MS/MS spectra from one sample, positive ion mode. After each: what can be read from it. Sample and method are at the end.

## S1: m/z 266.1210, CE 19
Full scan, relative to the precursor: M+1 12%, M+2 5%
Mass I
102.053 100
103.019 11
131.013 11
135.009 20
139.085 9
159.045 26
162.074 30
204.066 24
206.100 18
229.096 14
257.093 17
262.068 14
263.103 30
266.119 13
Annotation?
Best ion formula, uncertain: C10H20NO7+. RT = 16.3 min

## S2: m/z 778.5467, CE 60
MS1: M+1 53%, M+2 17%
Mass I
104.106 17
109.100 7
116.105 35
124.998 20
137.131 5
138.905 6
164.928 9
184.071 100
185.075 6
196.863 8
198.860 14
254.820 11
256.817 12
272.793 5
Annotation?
Low-mass fragments fit 109.100 C8H13+, 104.106 C5H14NO+. Commonly read as 104.106 (choline), though other structures fit. RT = 17.0 min

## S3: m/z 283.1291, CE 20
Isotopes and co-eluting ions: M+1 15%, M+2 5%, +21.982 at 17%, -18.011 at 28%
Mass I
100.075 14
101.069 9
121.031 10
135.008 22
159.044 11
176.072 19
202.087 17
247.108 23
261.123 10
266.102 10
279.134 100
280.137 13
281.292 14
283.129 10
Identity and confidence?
Reads as metal adduct ion. RT = 17.2 min

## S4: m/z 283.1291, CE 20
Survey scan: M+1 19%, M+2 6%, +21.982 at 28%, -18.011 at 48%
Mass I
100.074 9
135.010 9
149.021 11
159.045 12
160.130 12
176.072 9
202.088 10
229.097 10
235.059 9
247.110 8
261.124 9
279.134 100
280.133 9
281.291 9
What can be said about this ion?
Best ion formula, uncertain: C10H23N2O5S+. This scan alone may not settle the call. Some main peaks are unassigned, so the spectrum may be mixed. RT = 17.7 min

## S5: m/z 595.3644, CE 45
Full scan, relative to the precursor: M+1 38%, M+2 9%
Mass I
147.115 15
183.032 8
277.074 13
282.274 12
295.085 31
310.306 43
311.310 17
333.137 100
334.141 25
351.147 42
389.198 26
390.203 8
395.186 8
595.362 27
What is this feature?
Low-mass fragments fit 147.115 C11H15+. RT = 17.9 min

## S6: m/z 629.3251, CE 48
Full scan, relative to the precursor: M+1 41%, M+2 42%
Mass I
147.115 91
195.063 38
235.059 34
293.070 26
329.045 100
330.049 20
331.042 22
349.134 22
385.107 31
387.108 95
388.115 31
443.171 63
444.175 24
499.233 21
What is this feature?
Low-mass fragments fit 147.115 C11H15+. RT = 17.9 min

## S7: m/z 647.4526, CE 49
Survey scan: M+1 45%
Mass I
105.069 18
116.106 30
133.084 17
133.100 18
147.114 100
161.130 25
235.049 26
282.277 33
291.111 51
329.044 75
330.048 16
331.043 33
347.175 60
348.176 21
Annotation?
Low-mass fragments fit 133.100 C10H13+, 105.069 C8H9+. RT = 18.1 min

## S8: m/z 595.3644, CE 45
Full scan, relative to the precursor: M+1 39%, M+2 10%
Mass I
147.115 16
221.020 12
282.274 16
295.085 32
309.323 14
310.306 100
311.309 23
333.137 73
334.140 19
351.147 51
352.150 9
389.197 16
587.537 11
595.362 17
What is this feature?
Low-mass fragments fit 147.115 C11H15+. RT = 18.4 min

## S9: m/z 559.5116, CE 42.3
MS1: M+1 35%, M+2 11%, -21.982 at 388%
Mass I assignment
109.099 3
133.084 4
143.079 4 C4H12N2NaO2+
147.116 6 C11H15+
161.105 5
221.018 4
235.059 14
281.293 8 C18H37N2+
282.276 100 C18H36NO+
283.279 22
309.323 12 C20H41N2+
310.307 100 C20H40NO+
311.310 25
559.514 6 precursor
Best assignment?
Ion C34H68N2NaO2+, likely [M+Na]+ of C34H68N2O2; structure open. This ion alone may not settle the call. RT = 18.8 min

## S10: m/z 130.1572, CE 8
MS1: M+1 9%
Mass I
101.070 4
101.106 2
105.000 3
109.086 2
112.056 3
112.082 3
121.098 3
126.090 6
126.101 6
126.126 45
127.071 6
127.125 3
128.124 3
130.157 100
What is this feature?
Not annotated. RT = 22.8 min

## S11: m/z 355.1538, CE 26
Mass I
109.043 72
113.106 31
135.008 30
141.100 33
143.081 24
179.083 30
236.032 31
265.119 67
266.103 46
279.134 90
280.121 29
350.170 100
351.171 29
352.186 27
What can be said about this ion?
Precursor loses C2H5NO2 to 280.121. Low-mass fragments fit 113.106 C6H13N2+. RT = 22.8 min

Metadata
Source: Homo sapiens
Acquired on: Agilent 6550 QTOF
Material: follicular fluid
Method: HILIC positive mode
Run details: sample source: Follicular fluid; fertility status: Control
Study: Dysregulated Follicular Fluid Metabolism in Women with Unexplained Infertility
